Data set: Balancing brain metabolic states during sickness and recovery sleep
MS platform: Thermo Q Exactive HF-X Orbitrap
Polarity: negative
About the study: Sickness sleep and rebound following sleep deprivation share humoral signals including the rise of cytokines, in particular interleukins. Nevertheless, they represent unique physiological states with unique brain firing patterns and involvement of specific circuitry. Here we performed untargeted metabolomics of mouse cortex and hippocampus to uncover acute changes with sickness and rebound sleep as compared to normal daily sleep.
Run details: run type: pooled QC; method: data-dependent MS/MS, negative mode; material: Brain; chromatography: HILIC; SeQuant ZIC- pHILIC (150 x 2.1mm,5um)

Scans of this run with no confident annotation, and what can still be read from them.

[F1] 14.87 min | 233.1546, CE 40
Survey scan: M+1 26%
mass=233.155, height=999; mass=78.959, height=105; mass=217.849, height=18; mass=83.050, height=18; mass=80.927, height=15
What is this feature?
Tentative composition C15H21O2-.

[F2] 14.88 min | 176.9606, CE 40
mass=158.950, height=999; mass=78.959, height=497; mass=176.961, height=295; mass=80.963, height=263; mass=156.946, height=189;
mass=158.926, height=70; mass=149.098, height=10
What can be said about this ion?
Likely inorganic or metal-containing ion. (p = 0.80)

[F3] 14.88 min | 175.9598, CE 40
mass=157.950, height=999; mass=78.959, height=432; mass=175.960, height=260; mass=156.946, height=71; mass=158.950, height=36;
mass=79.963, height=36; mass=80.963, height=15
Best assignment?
Likely inorganic or metal-containing ion. (p = 0.80)

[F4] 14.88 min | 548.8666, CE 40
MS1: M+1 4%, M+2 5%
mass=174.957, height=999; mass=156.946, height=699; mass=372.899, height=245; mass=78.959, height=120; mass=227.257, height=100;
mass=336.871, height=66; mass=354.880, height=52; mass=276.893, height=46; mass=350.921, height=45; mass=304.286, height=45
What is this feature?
Likely inorganic or metal-containing ion. (p = 0.80)

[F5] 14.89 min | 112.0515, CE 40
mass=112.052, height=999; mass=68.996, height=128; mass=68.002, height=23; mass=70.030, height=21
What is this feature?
Composition C4H6N3O-; not identified further.

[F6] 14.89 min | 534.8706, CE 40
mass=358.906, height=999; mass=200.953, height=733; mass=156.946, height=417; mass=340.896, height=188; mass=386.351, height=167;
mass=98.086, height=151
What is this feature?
Likely inorganic or metal-containing ion. (p = 0.80)

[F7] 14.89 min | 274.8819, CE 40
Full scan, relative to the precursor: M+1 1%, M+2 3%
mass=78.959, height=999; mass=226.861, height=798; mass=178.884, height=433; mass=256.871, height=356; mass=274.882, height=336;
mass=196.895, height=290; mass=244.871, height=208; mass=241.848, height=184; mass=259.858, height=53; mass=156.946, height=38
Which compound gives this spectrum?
Likely inorganic or metal-containing ion. (p = 0.80)

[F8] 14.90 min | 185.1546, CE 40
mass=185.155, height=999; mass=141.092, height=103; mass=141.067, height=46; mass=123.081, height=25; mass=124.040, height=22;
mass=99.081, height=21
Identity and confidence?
Ion C11H21O2-, likely [M-H]- of C11H22O2; structure open. (p = 0.80).
Peak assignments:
m/z 99.081 C6H11O- (C5H10O lost)
m/z 123.081 C8H11O- (C3H10O lost)
m/z 141.092 C8H13O2- (C3H8 lost)
m/z 185.155 C11H21O2- (precursor)

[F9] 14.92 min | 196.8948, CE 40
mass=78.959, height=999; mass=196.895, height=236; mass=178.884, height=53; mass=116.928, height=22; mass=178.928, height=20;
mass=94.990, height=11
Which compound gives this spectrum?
Likely inorganic or metal-containing ion. (p = 0.80) The spectrum may be mixed.

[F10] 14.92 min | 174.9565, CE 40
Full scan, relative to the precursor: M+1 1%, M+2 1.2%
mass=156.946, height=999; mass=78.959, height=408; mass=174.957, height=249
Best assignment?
Likely Medronic acid, O=P(O)(O)CP(=O)(O)O (CH6O6P2, [M-H]-). Likely class: Organic phosphonic acids and derivatives. (p = 0.81).
Peak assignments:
m/z 78.959 O3P- metaphosphate
m/z 156.946 CH3O5P2- (H2O lost)
m/z 174.957 CH5O6P2- (precursor)
Candidates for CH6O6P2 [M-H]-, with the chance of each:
Medronic acid, O=P(O)(O)CP(=O)(O)O 0.81
none of these 0.19

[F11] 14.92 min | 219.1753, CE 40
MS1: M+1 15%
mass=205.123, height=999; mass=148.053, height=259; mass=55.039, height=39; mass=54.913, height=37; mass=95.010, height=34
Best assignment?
Tentative composition C15H23O-. Much of the strong signal is not assigned to this ion.

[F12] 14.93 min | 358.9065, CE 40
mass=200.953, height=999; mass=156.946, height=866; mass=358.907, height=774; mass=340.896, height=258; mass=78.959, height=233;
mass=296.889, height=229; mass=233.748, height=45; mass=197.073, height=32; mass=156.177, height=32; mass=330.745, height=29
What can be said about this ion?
Likely inorganic or metal-containing ion. (p = 0.80)

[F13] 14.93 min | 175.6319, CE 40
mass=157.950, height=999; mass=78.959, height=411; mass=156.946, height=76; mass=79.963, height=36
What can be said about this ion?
Likely inorganic or metal-containing ion. (p = 0.80) The spectrum may be mixed.

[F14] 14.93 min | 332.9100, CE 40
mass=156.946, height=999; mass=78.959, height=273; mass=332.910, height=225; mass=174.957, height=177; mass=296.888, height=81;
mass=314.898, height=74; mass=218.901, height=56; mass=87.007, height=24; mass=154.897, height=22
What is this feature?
Likely inorganic or metal-containing ion. (p = 0.80)

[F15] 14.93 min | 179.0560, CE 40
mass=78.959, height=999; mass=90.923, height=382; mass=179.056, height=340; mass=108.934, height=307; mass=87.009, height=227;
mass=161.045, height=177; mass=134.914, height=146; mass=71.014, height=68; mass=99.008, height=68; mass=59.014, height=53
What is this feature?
Composition C6H11O6-; not identified further. Much of the strong signal is not assigned to this ion. The spectrum may be mixed.

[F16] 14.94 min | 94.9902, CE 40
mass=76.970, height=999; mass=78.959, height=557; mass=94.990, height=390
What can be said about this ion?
Tentative composition CH4O3P-. The spectrum may be mixed.

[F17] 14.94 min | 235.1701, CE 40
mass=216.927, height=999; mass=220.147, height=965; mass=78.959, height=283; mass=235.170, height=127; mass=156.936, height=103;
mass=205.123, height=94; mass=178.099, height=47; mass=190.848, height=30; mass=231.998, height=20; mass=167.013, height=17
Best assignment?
Ion C15H23O2-, likely [M-H]- of C15H24O2; structure open. The spectrum may be mixed.

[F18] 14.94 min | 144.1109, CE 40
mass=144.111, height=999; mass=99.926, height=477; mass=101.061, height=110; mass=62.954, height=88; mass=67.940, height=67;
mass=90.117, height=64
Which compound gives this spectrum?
Tentative composition C8H15O2-. What was isolated is the M+1 isotope of that ion.

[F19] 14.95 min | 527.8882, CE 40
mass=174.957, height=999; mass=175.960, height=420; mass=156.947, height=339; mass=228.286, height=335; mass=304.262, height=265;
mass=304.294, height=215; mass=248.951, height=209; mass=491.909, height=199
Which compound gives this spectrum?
Likely inorganic or metal-containing ion. (p = 0.80)

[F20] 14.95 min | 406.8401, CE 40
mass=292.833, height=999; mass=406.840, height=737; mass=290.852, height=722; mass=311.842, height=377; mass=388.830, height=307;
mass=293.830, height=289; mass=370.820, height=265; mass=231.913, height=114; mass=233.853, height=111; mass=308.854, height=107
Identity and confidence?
Likely inorganic or metal-containing ion. (p = 0.80)

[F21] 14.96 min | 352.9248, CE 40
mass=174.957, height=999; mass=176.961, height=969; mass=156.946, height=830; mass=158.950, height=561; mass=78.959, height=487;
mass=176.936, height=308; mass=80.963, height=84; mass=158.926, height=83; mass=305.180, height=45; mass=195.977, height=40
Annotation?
Likely inorganic or metal-containing ion. (p = 0.80)

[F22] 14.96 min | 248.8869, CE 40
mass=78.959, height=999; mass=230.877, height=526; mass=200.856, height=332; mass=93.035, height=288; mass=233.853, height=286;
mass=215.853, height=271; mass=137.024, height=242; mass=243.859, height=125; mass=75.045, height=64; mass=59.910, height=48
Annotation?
Likely inorganic or metal-containing ion. (p = 0.80) The spectrum may be mixed.

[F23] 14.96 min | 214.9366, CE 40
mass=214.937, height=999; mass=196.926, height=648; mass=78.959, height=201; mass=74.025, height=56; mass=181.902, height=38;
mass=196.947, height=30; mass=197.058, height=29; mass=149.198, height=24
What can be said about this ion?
Likely inorganic or metal-containing ion. (p = 0.80)

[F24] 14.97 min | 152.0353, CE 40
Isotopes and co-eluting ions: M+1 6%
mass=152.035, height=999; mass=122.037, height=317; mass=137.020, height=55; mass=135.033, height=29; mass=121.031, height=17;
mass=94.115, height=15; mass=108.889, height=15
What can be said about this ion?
Ion C7H6NO3-, likely [M-H]- of C7H7NO3; structure open.

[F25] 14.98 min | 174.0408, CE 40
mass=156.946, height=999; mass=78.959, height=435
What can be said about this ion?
Tentative composition C6H8NO5-. Much of the strong signal is not assigned to this ion. The spectrum may be mixed.

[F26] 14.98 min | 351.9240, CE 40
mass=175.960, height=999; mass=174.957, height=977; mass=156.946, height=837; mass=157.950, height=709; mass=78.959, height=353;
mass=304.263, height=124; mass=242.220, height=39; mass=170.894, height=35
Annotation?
Likely inorganic or metal-containing ion. (p = 0.80)

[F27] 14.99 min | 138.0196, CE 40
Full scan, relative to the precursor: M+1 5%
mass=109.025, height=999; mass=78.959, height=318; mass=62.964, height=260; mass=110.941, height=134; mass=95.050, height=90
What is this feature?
Ion C6H4NO3-, likely [M-H]- of C6H5NO3; structure open. Much of the strong signal is not assigned to this ion.

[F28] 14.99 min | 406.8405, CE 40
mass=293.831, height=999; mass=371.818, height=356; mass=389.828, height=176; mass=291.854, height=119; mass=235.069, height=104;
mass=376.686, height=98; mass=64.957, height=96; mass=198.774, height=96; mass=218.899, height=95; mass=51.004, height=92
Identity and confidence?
Likely inorganic or metal-containing ion. (p = 0.65)

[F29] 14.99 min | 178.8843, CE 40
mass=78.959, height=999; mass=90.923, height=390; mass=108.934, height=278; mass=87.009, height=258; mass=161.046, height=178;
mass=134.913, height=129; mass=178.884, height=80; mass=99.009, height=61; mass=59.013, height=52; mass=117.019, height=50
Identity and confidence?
Unassigned. The spectrum may be mixed.

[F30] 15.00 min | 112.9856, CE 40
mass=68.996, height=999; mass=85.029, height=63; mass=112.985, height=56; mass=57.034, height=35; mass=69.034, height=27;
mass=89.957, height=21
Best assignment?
Likely Trifluoroacetic acid, O=C(O)C(F)(F)F (C2HF3O2, [M-H]-). Likely class: Carboxylic acids and derivatives. (p = 0.82).
Peak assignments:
m/z 68.996 CF3- (CO2 lost)
m/z 112.985 C2F3O2- (precursor)
Candidates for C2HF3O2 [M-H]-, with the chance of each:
Trifluoroacetic acid, O=C(O)C(F)(F)F 0.82
none of these 0.18

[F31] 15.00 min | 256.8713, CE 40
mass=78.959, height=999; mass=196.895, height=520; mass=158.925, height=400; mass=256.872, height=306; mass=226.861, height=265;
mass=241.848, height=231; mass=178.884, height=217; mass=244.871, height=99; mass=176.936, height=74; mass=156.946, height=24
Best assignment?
Likely inorganic or metal-containing ion. (p = 0.80)

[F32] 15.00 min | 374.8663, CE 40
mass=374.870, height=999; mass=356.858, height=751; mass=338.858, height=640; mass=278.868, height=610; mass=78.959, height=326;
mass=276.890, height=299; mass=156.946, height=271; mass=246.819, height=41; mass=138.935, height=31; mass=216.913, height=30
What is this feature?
Likely inorganic or metal-containing ion. (p = 0.80) The spectrum may be mixed.

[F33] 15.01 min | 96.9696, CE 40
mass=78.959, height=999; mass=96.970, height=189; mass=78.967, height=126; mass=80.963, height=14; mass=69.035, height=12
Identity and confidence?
Likely inorganic or metal-containing ion. (p = 0.65)

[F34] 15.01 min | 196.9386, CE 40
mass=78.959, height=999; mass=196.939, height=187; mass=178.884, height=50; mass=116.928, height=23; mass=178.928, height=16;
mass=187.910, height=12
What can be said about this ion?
Likely Medronic acid, O=P(O)(O)CP(=O)(O)O (CH6O6P2, [M+Na-2H]-). Likely class: Organic phosphonic acids and derivatives. Another ion of the same compound would help confirm this. (p = 0.76).
Peak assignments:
m/z 78.959 O3P- metaphosphate
m/z 196.939 CH4NaO6P2- (precursor)
